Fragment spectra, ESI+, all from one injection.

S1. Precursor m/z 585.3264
(55.0545, 0.18) <C4H7+>, (67.0543, 0.15) <C5H7+>, (69.0335, 0.06) <C4H5O+>, (79.0541, 0.08) <C6H7+>, (81.0698, 0.08) <C6H9+>,
(83.0854, 0.22) <C6H11+>, (93.0697, 0.06) <C7H9+>, (97.1010, 0.78) <C7H13+>, (107.0853, 0.21) <C8H11+>, (109.1011, 0.05) <C8H13+>,
(125.0959, 1.00) <C8H13O+>, (135.0802, 0.10) <C9H11O+>, (143.1065, 0.07) <C8H15O2+>, (153.0907, 0.44) <C9H13O2+>, (171.1012, 0.18) <C9H15O3+>,
(189.1118, 0.97) <C9H17O4+>, (190.1152, 0.05), (227.1273, 0.68) <C12H19O4+>, (228.1307, 0.05), (245.1379, 0.18) <C12H21O5+>,
(305.1741, 0.04) <C18H25O4+>, (379.2109, 0.13) <C21H31O6+>, (397.2214, 0.45) <C21H33O7+>, (398.2246, 0.06), (415.2321, 0.05) <C21H35O8+>,
(549.3055, 0.08) <C30H45O9+ (loss of 2 H2O)>, (567.3154, 0.12) <C30H47O10+ (loss of H2O)>, (585.3260, 0.19) <C30H49O11+ precursor>
Result: Tentative composition C30H49O11+. Eluted at 5.8 min.

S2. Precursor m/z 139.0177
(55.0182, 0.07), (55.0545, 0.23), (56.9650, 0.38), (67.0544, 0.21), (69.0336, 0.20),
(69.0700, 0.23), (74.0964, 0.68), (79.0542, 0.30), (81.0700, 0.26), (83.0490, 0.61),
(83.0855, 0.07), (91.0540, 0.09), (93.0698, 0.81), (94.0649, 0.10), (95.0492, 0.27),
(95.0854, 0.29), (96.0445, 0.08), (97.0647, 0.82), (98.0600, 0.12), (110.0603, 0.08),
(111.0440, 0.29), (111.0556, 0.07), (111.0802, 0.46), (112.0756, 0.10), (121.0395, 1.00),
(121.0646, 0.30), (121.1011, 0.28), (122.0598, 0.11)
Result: Fragments with one fitting formula: 55.0545 C4H7+. Eluted at 5.7 min.

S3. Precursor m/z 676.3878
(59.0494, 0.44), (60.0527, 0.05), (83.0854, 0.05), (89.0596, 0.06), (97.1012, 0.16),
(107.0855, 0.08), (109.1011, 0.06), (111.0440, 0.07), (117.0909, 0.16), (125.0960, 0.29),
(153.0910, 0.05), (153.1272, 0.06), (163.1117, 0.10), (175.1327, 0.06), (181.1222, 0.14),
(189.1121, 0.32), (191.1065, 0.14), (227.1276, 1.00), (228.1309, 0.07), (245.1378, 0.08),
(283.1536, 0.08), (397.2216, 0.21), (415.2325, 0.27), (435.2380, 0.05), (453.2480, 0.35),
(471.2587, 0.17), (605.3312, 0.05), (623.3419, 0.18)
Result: Fragments with one fitting formula: 163.1117 C11H15O+, 153.1272 C10H17O+, 153.0910 C9H13O2+, 125.0960 C8H13O+, 117.0909 C6H13O2+, 111.0440 C6H7O2+, 109.1011 C8H13+, 107.0855 C8H11+, 97.1012 C7H13+, 89.0596 C4H9O2+, 83.0854 C6H11+, 59.0494 C3H7O+. Tentative formulas, best first: C33H58NO13+, score 0.26. Eluted at 5.8 min.

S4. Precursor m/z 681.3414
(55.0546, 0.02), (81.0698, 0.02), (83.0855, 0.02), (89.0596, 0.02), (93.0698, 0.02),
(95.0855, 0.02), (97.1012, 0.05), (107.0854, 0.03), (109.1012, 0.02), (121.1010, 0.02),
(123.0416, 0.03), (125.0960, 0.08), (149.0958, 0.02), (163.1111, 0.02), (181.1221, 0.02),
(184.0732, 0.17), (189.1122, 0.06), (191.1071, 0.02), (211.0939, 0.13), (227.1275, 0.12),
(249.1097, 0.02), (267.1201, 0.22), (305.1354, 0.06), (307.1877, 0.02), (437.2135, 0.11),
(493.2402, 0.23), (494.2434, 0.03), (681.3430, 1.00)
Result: Fragments with one fitting formula: 149.0958 C10H13O+, 125.0960 C8H13O+, 121.1010 C9H13+, 109.1012 C8H13+, 107.0854 C8H11+, 97.1012 C7H13+, 95.0855 C7H11+, 93.0698 C7H9+, 89.0596 C4H9O2+, 83.0855 C6H11+, 81.0698 C6H9+, 55.0546 C4H7+. Eluted at 5.8 min.

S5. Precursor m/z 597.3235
(55.0545, 0.01) <C4H7+>, (83.0854, 0.02) <C6H11+>, (97.1011, 0.06) <C7H13+>, (107.0854, 0.02) <C8H11+>, (125.0959, 0.07) <C8H13O+>,
(183.0990, 0.06) <C8H16NaO3+>, (189.1119, 0.05) <C9H17O4+>, (211.0938, 0.14) <C9H16NaO4+>, (227.1274, 0.09) <C12H19O4+>, (249.1094, 0.02) <C12H18NaO4+>,
(387.2371, 0.02) <C20H35O7+>, (409.2188, 0.23) <C20H34NaO7+>, (410.2223, 0.03), (437.2138, 0.10) <C21H34NaO8+>, (438.2172, 0.01),
(597.3235, 1.00) <C29H50NaO11+ precursor>
Result: Tentative composition C29H50NaO11+. Eluted at 5.7 min.

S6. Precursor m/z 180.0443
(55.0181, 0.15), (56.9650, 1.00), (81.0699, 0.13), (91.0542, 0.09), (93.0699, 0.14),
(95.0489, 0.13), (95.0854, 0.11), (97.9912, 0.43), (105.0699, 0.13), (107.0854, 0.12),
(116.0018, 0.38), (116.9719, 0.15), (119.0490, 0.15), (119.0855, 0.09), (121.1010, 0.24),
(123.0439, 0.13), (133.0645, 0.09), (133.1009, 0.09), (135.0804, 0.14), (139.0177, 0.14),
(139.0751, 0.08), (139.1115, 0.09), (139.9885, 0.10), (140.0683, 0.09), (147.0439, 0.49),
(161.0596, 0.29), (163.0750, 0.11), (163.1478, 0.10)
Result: Fragments with one fitting formula: 105.0699 C8H9+, 55.0181 C3H3O+. Eluted at 5.7 min.

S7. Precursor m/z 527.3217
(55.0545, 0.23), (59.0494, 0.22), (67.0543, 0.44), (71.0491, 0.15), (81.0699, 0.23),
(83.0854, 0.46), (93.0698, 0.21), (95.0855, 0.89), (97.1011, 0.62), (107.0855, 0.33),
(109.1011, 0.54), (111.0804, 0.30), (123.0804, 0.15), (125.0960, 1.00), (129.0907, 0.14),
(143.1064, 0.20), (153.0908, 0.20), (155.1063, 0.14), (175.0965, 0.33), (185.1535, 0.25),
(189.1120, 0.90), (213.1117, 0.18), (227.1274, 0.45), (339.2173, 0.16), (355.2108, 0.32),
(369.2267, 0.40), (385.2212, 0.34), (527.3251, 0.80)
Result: Tentative formulas, best first: C28H47O9+, score 0.78; C29H43N4O5+, score 0.11; C29H51O4S2+, score 0.08. Under C28H47O9+: fragment formulas: 385.2212 C20H33O7+, 369.2267 C20H33O6+, 355.2108 C19H31O6+, 339.2173 C19H31O5+, 227.1274 C12H19O4+, 213.1117 C11H17O4+, 189.1120 C9H17O4+, 185.1535 C11H21O2+, 175.0965 C8H15O4+, 155.1063 C9H15O2+, 153.0908 C9H13O2+, 143.1064 C8H15O2+, 129.0907 C7H13O2+, 125.0960 C8H13O+, 123.0804 C8H11O+, 111.0804 C7H11O+, 109.1011 C8H13+, 107.0855 C8H11+, 97.1011 C7H13+, 95.0855 C7H11+, 93.0698 C7H9+, 83.0854 C6H11+, 81.0699 C6H9+, 71.0491 C4H7O+, 67.0543 C5H7+, 59.0494 C3H7O+, 55.0545 C4H7+. Eluted at 5.9 min.

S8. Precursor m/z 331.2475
(55.0545, 0.38) <C4H7+>, (57.0701, 0.09) <C4H9+>, (67.0543, 0.13) <C5H7+>, (69.0699, 0.17) <C5H9+>, (71.0491, 0.08) <C4H7O+>,
(81.0698, 0.20) <C6H9+>, (83.0854, 0.81) <C6H11+>, (87.0440, 0.11) <C4H7O2+>, (93.0698, 0.16) <C7H9+>, (95.0854, 0.20) <C7H11+>,
(97.0647, 0.12) <C6H9O+>, (97.1011, 0.11) <C7H13+>, (101.0597, 0.20) <C5H9O2+>, (107.0855, 0.14) <C8H11+>, (109.1011, 0.13) <C8H13+>,
(111.0803, 0.17) <C7H11O+>, (121.1011, 0.13) <C9H13+>, (123.1167, 0.08) <C9H15+>, (125.0959, 0.11) <C8H13O+>, (135.1167, 0.15) <C10H15+>,
(149.0596, 0.23) <C9H9O2+>, (149.1323, 0.47) <C11H17+>, (159.1166, 0.10) <C12H15+>, (167.1429, 0.28) <C11H19O+>, (231.1588, 1.00) <C12H23O4+>,
(277.2160, 0.21) <C18H29O2+ (loss of 3 H2O)>, (295.2264, 0.55) <C18H31O3+ (loss of 2 H2O)>, (313.2384, 0.14)
Result: [M+H]+ of C18H34O5; a weak lead is 12-(6-hydroxyhexoxy)-12-oxododecanoic acid, O=C(O)CCCCCCCCCCC(=O)OCCCCCCO or something close to it. Eluted at 5.7 min.
Chance of each structure for C18H34O5 [M+H]+: 12-(6-hydroxyhexoxy)-12-oxododecanoic acid, O=C(O)CCCCCCCCCCC(=O)OCCCCCCO: 0.65; something else: 0.35

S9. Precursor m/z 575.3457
(55.0545, 0.13) <C4H7+>, (67.0543, 0.10) <C5H7+>, (69.0335, 0.05) <C4H5O+>, (79.0541, 0.07) <C6H7+>, (81.0698, 0.06) <C6H9+>,
(83.0854, 0.16) <C6H11+>, (97.1011, 0.61) <C7H13+>, (107.0854, 0.18) <C8H11+>, (125.0959, 0.97) <C8H13O+>, (126.0993, 0.04),
(135.0803, 0.07) <C9H11O+>, (143.1065, 0.12) <C8H15O2+>, (153.0908, 0.14) <C9H13O2+>, (171.1013, 0.15) <C9H15O3+>, (189.1119, 1.00) <C9H17O4+>,
(190.1152, 0.06), (227.1274, 0.76) <C12H19O4+>, (228.1308, 0.06), (245.1379, 0.20) <C12H21O5+>, (369.2266, 0.35),
(370.2300, 0.05), (387.2373, 0.41), (388.2406, 0.05), (397.2215, 0.09), (415.2321, 0.27),
(539.3212, 0.16), (557.3314, 0.16)
Result: Tentative composition C26H55O11S+. This spectrum alone may not be enough to confirm it. Eluted at 5.7 min.
Chance of each structure for C26H54O11S [M+H]+: CCCCCCCCCCCCOCCOCCOCCOCCOCCOCCOCCOS(=O)(=O)O: 0.32; something else: 0.68

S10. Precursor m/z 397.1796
(55.0545, 0.26) <C4H7+>, (67.0543, 0.30) <C5H7+>, (69.0336, 0.10) <C4H5O+>, (79.0542, 0.18) <C6H7+>, (81.0699, 0.23) <C6H9+>,
(83.0855, 0.23) <C6H11+>, (93.0699, 0.17) <C7H9+>, (95.0855, 0.16) <C7H11+>, (97.1012, 0.68) <C7H13+>, (99.0440, 0.13) <C5H7O2+>,
(107.0854, 0.30) <C8H11+>, (109.1012, 0.26) <C8H13+>, (111.0439, 0.09) <C6H7O2+>, (111.0803, 0.10) <C7H11O+>, (119.0855, 0.76) <C9H11+>,
(125.0960, 1.00) <C8H13O+>, (128.0706, 0.10), (133.1011, 0.09) <C10H13+>, (135.0806, 0.17) <C9H11O+>, (153.0908, 0.23) <C9H13O2+>,
(171.1016, 0.20) <C9H15O3+>, (185.1536, 0.25) <C11H21O2+>, (189.1120, 0.97), (210.1486, 0.34), (227.1273, 0.29),
(245.1380, 0.37), (298.2001, 0.10), (397.1794, 0.25) <C22H30NaO3S+ precursor>
Result: Tentative composition C22H30NaO3S+. Another ion of the same compound would help confirm this. Eluted at 5.8 min.

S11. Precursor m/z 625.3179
(97.1011, 0.04) <C7H13+>, (125.0960, 0.07) <C8H13O+>, (171.1017, 0.02) <C9H15O3+>, (189.1120, 0.05) <C9H17O4+>, (211.0939, 0.26) <C9H16NaO4+>,
(212.0977, 0.01), (227.1275, 0.11) <C12H19O4+>, (249.1091, 0.01) <C12H18NaO4+>, (415.2329, 0.01) <C21H35O8+>, (437.2140, 0.32) <C21H34NaO8+>,
(438.2171, 0.04), (625.3183, 1.00) <C30H50NaO12+ precursor>
Result: Tentative composition C30H50NaO12+. Eluted at 5.8 min.

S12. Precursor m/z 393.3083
(57.0702, 0.03) <C4H9+>, (71.0856, 0.02) <C5H11+>, (81.0698, 0.02) <C6H9+>, (93.0699, 0.03) <C7H9+>, (95.0855, 0.02) <C7H11+>,
(99.0439, 0.02) <C5H7O2+>, (107.0853, 0.02) <C8H11+>, (123.0416, 0.04) <C5H8NaO2+>, (125.0960, 0.03) <C8H13O+>, (126.0525, 0.40) <C4H9NNaO2+>,
(149.0232, 0.10), (150.0266, 0.05), (201.1482, 0.02) <C11H21O3+>, (227.1269, 0.03), (268.2633, 0.18) <C17H34NO+>,
(269.2674, 0.02), (290.2453, 0.33) <C17H33NNaO+>, (291.2482, 0.03), (335.3030, 0.43) <C19H40N2NaO+ (loss of C2H2O2)>, (336.3065, 0.06),
(357.2293, 0.02), (393.3083, 1.00) <C21H42N2NaO3+ precursor>
Result: Likely Myristamidopropyl betaine, CCCCCCCCCCCCCC(=O)NCCC[N+](C)(C)CC(=O)[O-] or a close isomer (C21H42N2O3, [M+Na]+). Likely class: Carboxylic acids and derivatives. Eluted at 5.8 min.
Chance of each structure for C21H42N2O3 [M+Na]+: Myristamidopropyl betaine, CCCCCCCCCCCCCC(=O)NCCC[N+](C)(C)CC(=O)[O-]: 0.70; something else: 0.30

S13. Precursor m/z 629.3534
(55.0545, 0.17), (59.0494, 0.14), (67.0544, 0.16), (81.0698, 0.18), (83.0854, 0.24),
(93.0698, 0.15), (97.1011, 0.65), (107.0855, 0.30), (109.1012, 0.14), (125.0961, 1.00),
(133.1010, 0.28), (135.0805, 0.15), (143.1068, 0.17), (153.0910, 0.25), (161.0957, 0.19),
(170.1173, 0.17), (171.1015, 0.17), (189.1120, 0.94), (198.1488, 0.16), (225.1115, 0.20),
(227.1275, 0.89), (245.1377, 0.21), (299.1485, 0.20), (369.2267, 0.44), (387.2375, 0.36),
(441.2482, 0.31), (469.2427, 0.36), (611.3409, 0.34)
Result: Fragments with one fitting formula: 171.1015 C9H15O3+, 170.1173 C9H16NO2+, 153.0910 C9H13O2+, 143.1068 C8H15O2+, 135.0805 C9H11O+, 133.1010 C10H13+, 125.0961 C8H13O+, 109.1012 C8H13+, 107.0855 C8H11+, 97.1011 C7H13+, 93.0698 C7H9+, 83.0854 C6H11+, 81.0698 C6H9+, 67.0544 C5H7+, 59.0494 C3H7O+, 55.0545 C4H7+. Tentative formulas, best first: C33H49N4O8+, score 0.20. Eluted at 5.9 min.

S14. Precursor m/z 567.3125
(55.0545, 0.08) <C4H7+>, (67.0543, 0.08) <C5H7+>, (79.0541, 0.06) <C6H7+>, (81.0698, 0.05) <C6H9+>, (83.0854, 0.09) <C6H11+>,
(97.1011, 0.28) <C7H13+>, (107.0854, 0.10) <C8H11+>, (109.1011, 0.04) <C8H13+>, (125.0959, 0.40) <C8H13O+>, (135.0803, 0.07) <C9H11O+>,
(153.0908, 1.00) <C9H13O2+>, (163.0751, 0.06) <C10H11O2+>, (171.1013, 0.08) <C9H15O3+>, (189.1119, 0.42) <C9H17O4+>, (227.1275, 0.34) <C12H19O4+>,
(245.1378, 0.05) <C12H21O5+>, (305.1743, 0.11) <C18H25O4+>, (323.1848, 0.07) <C18H27O5+>, (379.2107, 0.31) <C21H31O6+>, (397.2215, 0.12) <C21H33O7+>,
(549.3052, 0.15), (567.3143, 0.47) <C28H48NaO10+ precursor>
Result: Tentative composition C28H48NaO10+. Another ion of the same compound would help confirm this. Eluted at 5.8 min.

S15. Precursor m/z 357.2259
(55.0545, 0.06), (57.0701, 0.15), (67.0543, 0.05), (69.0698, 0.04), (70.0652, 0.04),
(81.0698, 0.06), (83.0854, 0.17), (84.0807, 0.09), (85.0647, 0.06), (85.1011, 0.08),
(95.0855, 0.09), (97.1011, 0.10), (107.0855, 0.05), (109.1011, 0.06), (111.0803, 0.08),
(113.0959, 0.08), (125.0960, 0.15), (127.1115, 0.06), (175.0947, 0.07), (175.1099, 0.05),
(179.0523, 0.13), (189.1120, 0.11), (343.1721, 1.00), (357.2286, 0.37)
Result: Fragments with one fitting formula: 127.1115 C8H15O+, 125.0960 C8H13O+, 113.0959 C7H13O+, 111.0803 C7H11O+, 109.1011 C8H13+, 97.1011 C7H13+, 95.0855 C7H11+, 85.1011 C6H13+, 85.0647 C5H9O+, 84.0807 C5H10N+, 83.0854 C6H11+, 81.0698 C6H9+, 57.0701 C4H9+, 55.0545 C4H7+. Eluted at 5.8 min.

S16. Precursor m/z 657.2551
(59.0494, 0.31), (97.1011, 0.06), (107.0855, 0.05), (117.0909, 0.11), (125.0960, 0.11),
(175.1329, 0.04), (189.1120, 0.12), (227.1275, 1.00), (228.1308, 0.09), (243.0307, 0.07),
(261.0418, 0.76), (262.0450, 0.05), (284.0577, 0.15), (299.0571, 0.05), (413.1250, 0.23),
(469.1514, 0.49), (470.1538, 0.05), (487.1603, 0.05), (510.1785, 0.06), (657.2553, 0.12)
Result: Fragments with one fitting formula: 125.0960 C8H13O+, 117.0909 C6H13O2+, 107.0855 C8H11+, 97.1011 C7H13+, 59.0494 C3H7O+. Tentative formulas, best first: C35H37N4O9+, score 0.09. Eluted at 5.8 min.

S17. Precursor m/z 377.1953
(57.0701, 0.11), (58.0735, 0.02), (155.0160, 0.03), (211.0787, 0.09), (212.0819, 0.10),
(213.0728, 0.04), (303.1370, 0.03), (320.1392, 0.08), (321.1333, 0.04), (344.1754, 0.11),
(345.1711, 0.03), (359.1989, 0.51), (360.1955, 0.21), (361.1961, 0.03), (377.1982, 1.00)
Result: Tentative composition C22H31O3S+. The selected precursor is its M+2 isotope peak. Eluted at 5.8 min.

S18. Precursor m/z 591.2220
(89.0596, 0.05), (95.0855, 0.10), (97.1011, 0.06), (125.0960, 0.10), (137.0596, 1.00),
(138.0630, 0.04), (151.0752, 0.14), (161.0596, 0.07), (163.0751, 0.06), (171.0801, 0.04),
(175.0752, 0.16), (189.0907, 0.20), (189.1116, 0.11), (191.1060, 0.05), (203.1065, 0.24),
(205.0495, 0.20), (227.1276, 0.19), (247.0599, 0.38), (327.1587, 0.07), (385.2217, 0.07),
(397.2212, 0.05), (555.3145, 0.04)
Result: Tentative formulas, best first: C33H35O10+, score 0.77. The first would be C33H34O10 as [M+H]+. Under C33H35O10+: fragment formulas: 327.1587 C20H23O4+, 247.0599 C13H11O5+, 227.1276 C12H19O4+, 205.0495 C11H9O4+, 203.1065 C13H15O2+, 191.1060 C12H15O2+, 189.1116 C9H17O4+, 189.0907 C12H13O2+, 175.0752 C11H11O2+, 171.0801 C12H11O+, 163.0751 C10H11O2+, 161.0596 C10H9O2+, 151.0752 C9H11O2+, 137.0596 C8H9O2+, 125.0960 C8H13O+, 97.1011 C7H13+, 95.0855 C7H11+, 89.0596 C4H9O2+. Eluted at 5.8 min.

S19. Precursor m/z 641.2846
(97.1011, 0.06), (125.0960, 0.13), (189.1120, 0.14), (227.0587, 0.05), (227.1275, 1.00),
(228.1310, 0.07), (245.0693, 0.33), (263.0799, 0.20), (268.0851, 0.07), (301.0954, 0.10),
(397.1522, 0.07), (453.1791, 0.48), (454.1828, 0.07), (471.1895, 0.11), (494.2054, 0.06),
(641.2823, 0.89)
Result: Fragments with one fitting formula: 125.0960 C8H13O+, 97.1011 C7H13+. Eluted at 5.8 min.

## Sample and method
Source given for the study: built environment
Instrument: Q Exactive
Sample metadata: material: metal surface swab; setting: teaching building; surface location: door_handle_labOrOffice; method: C18 positive ESI Q Exactive Plus; extract: 50% ethanol
Data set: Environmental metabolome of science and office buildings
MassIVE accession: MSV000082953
